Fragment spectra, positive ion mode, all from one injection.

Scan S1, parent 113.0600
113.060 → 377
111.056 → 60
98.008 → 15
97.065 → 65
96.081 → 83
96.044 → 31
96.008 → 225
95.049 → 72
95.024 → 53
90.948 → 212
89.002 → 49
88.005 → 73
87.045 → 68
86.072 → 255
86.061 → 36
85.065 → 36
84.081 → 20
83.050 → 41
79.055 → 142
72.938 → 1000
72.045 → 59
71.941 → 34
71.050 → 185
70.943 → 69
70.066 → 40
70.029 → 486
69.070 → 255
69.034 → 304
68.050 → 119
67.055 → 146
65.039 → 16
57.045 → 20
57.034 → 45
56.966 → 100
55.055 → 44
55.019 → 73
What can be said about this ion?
Tentative composition C6H9O2+. May be an in-source fragment. RT 63 s.

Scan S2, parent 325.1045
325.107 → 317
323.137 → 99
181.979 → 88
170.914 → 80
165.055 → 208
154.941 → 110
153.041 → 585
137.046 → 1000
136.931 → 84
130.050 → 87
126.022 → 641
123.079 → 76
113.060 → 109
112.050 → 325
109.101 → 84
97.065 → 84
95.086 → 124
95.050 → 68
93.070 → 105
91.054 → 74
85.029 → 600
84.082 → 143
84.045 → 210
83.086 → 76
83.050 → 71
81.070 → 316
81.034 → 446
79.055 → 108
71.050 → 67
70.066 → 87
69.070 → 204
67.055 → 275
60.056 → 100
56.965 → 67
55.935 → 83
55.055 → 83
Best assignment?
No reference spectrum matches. No confident formula. Low-mass fragments fit 130.050 C5H8NO3+, 112.050 C4H6N3O+, 109.101 C8H13+, 97.065 C6H9O+, 95.086 C7H11+, 95.050 C6H7O+, 93.070 C7H9+, 91.054 C7H7+, 85.029 C4H5O2+, 84.082 C5H10N+, 84.045 C4H6NO+, 83.086 C6H11+, 83.050 C5H7O+, 81.070 C6H9+, 81.034 C5H5O+, 79.055 C6H7+, 71.050 C4H7O+, 70.066 C4H8N+, 69.070 C5H9+, 67.055 C5H7+, 55.055 C4H7+. Commonly read as 84.045 (glutamate or glutamine fragment), though other structures fit. RT 64 s.

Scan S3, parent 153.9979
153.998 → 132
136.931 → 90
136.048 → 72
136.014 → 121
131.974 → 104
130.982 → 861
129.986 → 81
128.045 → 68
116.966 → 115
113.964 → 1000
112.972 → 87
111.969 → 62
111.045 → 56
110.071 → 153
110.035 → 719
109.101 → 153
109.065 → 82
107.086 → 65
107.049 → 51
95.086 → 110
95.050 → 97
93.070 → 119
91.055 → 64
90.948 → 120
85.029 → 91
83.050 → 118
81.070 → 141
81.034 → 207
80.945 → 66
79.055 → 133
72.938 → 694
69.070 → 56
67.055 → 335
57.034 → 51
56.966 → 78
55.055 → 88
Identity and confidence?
Likely inorganic or metal-containing ion. This scan alone may not settle the call. RT 64 s.

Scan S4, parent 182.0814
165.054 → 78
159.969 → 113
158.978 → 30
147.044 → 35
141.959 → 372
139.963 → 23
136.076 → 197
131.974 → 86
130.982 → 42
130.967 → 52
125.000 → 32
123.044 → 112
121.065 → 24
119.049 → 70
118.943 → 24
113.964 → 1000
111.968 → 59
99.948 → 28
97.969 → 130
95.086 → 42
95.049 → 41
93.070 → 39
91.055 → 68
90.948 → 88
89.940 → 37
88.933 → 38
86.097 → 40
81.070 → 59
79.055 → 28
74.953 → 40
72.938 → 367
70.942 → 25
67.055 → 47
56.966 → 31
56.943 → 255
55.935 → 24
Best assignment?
Ion formula C9H12NO3+; adduct and structure open. Some main peaks are unassigned, so the spectrum may be mixed. RT 64 s.

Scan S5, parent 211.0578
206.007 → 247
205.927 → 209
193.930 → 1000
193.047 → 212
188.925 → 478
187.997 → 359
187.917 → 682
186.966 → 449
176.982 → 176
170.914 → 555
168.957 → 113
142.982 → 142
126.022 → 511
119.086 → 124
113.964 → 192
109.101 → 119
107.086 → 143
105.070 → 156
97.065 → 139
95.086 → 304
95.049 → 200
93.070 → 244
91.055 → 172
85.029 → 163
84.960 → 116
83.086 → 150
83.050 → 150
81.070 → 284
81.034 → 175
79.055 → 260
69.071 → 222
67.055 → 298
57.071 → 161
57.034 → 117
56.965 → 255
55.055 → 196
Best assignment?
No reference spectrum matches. No confident formula. Mass differences fit H2O to 193.047. Low-mass fragments fit 97.065 C6H9O+, 95.049 C6H7O+, 85.029 C4H5O2+, 83.086 C6H11+, 83.050 C5H7O+, 81.070 C6H9+, 81.034 C5H5O+, 79.055 C6H7+, 69.071 C5H9+, 67.055 C5H7+, 57.071 C4H9+, 57.034 C3H5O+, 55.055 C4H7+. RT 66 s.

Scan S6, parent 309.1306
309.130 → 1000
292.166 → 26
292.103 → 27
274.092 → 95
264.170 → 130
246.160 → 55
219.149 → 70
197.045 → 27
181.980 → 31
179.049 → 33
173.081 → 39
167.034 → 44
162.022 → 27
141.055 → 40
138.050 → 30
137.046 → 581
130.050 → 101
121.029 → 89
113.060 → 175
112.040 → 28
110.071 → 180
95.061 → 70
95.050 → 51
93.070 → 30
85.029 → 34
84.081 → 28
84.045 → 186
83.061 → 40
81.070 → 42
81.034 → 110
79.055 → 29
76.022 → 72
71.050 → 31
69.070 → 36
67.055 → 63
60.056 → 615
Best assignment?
Tentative composition C14H22NaO6+. Another ion of the same compound would help confirm this. RT 66 s.
Annotated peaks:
  m/z 309.130 precursor
  m/z 197.045 C9H9O5+
  m/z 173.081 C8H13O4+
  m/z 167.034 C8H7O4+
  m/z 141.055 C7H9O3+
  m/z 137.046 C4H9O5+
  m/z 121.029 C7H5O2+
  m/z 113.060 C6H9O2+
  m/z 95.050 C6H7O+
  m/z 93.070 C7H9+
  m/z 85.029 C4H5O2+
  m/z 81.070 C6H9+
  m/z 81.034 C5H5O+
  m/z 79.055 C6H7+
  m/z 71.050 C4H7O+
  m/z 69.070 C5H9+
  m/z 67.055 C5H7+

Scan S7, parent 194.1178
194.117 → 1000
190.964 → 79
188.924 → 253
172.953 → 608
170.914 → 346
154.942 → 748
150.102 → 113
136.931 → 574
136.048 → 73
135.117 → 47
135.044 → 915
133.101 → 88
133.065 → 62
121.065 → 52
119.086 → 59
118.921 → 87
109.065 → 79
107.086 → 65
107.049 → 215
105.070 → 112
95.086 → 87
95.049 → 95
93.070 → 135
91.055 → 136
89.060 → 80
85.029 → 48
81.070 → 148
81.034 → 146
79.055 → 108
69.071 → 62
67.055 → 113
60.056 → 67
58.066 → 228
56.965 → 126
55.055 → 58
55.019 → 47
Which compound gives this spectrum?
Ion C11H16NO2+, likely [M+H]+ of C11H15NO2; structure open. RT 66 s.

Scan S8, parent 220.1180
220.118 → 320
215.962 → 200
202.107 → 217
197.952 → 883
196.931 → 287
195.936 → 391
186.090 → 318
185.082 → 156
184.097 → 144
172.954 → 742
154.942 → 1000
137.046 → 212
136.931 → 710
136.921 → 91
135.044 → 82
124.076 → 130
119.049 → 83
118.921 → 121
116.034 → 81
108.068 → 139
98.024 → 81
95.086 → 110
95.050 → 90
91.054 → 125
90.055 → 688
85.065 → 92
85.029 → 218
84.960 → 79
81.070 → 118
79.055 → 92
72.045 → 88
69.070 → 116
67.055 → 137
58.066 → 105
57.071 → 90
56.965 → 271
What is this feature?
[M+H]+ of C9H17NO5, probably pantothenic acid, CC(C)(CO)C(O)C(=O)NCCC(=O)O. Some main peaks are unassigned, so the spectrum may be mixed. RT 66 s.

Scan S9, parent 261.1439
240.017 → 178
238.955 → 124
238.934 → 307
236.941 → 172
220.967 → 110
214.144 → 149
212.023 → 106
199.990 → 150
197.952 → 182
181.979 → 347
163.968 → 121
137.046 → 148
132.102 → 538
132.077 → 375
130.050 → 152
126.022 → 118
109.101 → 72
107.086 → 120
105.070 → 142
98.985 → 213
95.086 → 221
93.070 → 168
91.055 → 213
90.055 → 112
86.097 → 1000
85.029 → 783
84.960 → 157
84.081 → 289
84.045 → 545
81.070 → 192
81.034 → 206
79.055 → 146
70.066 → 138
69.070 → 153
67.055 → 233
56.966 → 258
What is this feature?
Tentative composition C11H21N2O5+. Likely class: Carboxylic acids and derivatives. RT 67 s.
Ranked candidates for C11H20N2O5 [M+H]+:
  gamma-Glu-Ile, CCC(C)C(NC(=O)CCC(N)C(=O)O)C(=O)O 34%
  2-[[(4S)-4-amino-4-carboxybutanoyl]amino]hexanoic acid, CCCCC(NC(=O)CCC(N)C(=O)O)C(=O)O 5%
  gamma-Glutamylleucine, CC(C)CC(NC(=O)CCC(N)C(=O)O)C(=O)O 5%
  none of these 56%
Annotated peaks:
  m/z 137.046 C4H9O5+
  m/z 132.102 C6H14NO2+
  m/z 130.050 C5H8NO3+
  m/z 109.101 C8H13+
  m/z 107.086 C8H11+
  m/z 105.070 C8H9+
  m/z 95.086 C7H11+
  m/z 93.070 C7H9+
  m/z 91.055 C7H7+
  m/z 90.055 C3H8NO2+
  m/z 86.097 C5H12N+
  m/z 85.029 C4H5O2+
  m/z 84.081 C5H10N+
  m/z 84.045 C4H6NO+
  m/z 81.070 C6H9+
  m/z 81.034 C5H5O+
  m/z 79.055 C6H7+
  m/z 70.066 C4H8N+
  m/z 69.070 C5H9+
  m/z 67.055 C5H7+

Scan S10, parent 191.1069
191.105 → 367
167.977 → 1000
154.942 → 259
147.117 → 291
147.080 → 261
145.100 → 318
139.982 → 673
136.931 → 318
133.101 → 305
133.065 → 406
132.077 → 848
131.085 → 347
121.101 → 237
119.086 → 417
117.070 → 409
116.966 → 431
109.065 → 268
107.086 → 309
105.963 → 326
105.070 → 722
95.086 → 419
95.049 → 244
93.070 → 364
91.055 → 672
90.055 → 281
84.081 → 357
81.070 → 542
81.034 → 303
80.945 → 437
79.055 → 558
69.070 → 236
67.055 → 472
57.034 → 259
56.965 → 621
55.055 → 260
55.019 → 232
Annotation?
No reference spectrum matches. No confident formula. Mass differences fit CO2 to 147.117, C2H4O2 to 131.085. Low-mass fragments fit 147.117 C11H15+, 133.101 C10H13+, 131.085 C10H11+, 121.101 C9H13+, 119.086 C9H11+, 117.070 C9H9+, 109.065 C7H9O+, 107.086 C8H11+, 105.070 C8H9+, 95.086 C7H11+, 95.049 C6H7O+, 93.070 C7H9+, 91.055 C7H7+, 84.081 C5H10N+, 81.070 C6H9+, 81.034 C5H5O+, 79.055 C6H7+, 69.070 C5H9+, 67.055 C5H7+, 57.034 C3H5O+, 55.055 C4H7+, 55.019 C3H3O+. Commonly read as 91.055 (benzyl or tropylium), 84.081 (lysine or pipecolate immonium), though other structures fit. RT 68 s.

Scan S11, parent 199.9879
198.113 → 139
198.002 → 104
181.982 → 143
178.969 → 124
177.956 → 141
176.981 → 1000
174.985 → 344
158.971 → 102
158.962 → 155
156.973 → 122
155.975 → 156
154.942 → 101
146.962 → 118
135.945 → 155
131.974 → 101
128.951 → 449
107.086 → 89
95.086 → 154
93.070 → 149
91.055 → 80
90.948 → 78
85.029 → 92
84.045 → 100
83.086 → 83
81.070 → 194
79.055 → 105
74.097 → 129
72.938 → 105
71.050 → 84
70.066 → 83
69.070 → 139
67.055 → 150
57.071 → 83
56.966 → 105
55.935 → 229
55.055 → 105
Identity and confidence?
Likely inorganic or metal-containing ion. RT 68 s.

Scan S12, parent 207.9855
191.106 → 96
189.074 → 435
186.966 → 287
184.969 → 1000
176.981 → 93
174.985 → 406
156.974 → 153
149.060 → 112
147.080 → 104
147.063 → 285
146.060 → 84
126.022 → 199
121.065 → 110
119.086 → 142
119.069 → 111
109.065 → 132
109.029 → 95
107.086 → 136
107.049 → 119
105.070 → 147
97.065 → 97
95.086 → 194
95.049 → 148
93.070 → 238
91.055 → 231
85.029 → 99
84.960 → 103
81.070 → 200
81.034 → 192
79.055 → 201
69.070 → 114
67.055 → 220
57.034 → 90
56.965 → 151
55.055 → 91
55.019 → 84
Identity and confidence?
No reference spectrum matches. No confident formula. RT 68 s.

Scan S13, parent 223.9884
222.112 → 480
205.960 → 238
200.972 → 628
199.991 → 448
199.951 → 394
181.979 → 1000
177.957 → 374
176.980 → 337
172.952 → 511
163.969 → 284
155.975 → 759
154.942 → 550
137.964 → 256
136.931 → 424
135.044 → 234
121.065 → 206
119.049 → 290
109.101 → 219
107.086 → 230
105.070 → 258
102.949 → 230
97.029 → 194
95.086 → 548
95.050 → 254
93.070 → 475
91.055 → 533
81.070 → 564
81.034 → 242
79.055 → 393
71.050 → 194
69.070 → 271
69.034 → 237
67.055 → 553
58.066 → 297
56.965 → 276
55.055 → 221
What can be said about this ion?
Likely inorganic or metal-containing ion. This scan alone may not settle the call. RT 69 s.

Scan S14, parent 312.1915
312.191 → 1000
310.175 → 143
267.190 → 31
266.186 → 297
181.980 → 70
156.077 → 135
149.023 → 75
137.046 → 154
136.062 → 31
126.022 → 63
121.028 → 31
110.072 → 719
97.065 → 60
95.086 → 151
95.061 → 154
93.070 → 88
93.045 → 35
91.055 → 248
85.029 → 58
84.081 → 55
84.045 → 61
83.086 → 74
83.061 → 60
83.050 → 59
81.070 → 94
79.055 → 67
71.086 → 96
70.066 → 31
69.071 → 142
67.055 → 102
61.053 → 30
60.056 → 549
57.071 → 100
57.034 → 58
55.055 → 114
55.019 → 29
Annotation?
Ion C15H26N3O4+, likely [M+H]+ of C15H25N3O4; structure open. RT 70 s.
Ranked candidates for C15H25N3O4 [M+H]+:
  O=C(CCCCCCCCO)NC(Cc1cnc[nH]1)C(=O)O (in silico) 7%
  CCCCCCCC(O)C(=O)NC(Cc1cnc[nH]1)C(=O)O (in silico) 6%
  none of these 87%
Annotated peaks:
  m/z 312.191 precursor
  m/z 266.186 C14H24N3O2+ (CH2O2 lost)
  m/z 156.077 C6H10N3O2+
  m/z 149.023 C8H5O3+
  m/z 136.062 C4H10NO4+
  m/z 121.028 C7H5O2+
  m/z 110.072 C5H8N3+
  m/z 97.065 C6H9O+
  m/z 95.086 C7H11+
  m/z 95.061 C5H7N2+
  m/z 93.070 C7H9+
  m/z 93.045 C5H5N2+
  m/z 91.055 C7H7+
  m/z 85.029 C4H5O2+
  m/z 84.081 C5H10N+
  m/z 84.045 C4H6NO+
  m/z 83.086 C6H11+
  m/z 83.061 C4H7N2+
  m/z 83.050 C5H7O+
  m/z 81.070 C6H9+
  m/z 79.055 C6H7+
  m/z 71.086 C5H11+
  m/z 70.066 C4H8N+
  m/z 69.071 C5H9+
  m/z 67.055 C5H7+
  m/z 57.071 C4H9+
  m/z 57.034 C3H5O+
  m/z 55.055 C4H7+

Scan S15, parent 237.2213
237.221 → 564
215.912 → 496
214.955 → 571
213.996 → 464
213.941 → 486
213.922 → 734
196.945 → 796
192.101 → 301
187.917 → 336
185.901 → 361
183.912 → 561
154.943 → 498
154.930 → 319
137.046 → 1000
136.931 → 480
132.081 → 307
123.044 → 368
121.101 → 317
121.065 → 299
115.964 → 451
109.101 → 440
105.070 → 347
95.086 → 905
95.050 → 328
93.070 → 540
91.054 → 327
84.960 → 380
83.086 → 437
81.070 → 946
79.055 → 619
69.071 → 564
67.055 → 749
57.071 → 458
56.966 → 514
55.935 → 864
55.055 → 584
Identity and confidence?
Tentative composition C16H29O+. Some main peaks are unassigned, so the spectrum may be mixed. RT 70 s.

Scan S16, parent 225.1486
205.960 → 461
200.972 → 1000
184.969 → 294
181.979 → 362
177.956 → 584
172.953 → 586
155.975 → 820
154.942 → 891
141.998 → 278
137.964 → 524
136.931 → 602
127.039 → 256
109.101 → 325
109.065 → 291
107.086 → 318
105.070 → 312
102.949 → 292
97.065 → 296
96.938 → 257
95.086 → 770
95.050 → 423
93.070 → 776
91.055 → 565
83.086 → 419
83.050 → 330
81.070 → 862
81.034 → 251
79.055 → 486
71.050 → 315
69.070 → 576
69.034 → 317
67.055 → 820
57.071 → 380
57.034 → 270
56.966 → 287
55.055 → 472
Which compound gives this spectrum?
Tentative composition C13H21O3+. RT 70 s.
Annotated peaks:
  m/z 127.039 C6H7O3+ (C7H14 lost)
  m/z 109.101 C8H13+
  m/z 109.065 C7H9O+
  m/z 107.086 C8H11+
  m/z 105.070 C8H9+
  m/z 97.065 C6H9O+
  m/z 95.086 C7H11+
  m/z 95.050 C6H7O+
  m/z 93.070 C7H9+
  m/z 91.055 C7H7+
  m/z 83.086 C6H11+
  m/z 83.050 C5H7O+
  m/z 81.070 C6H9+
  m/z 81.034 C5H5O+
  m/z 79.055 C6H7+
  m/z 71.050 C4H7O+
  m/z 69.070 C5H9+
  m/z 69.034 C4H5O+
  m/z 67.055 C5H7+
  m/z 57.071 C4H9+
  m/z 57.034 C3H5O+
  m/z 55.055 C4H7+

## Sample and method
Species: Mus musculus
MS platform: Q Exactive
Latitude and longitude as deposited: 35.19 N, 97.44 W
Method: C8 column, positive mode, Q Exactive
Material: heart slices
Extract: methanol-water (1:1)
Data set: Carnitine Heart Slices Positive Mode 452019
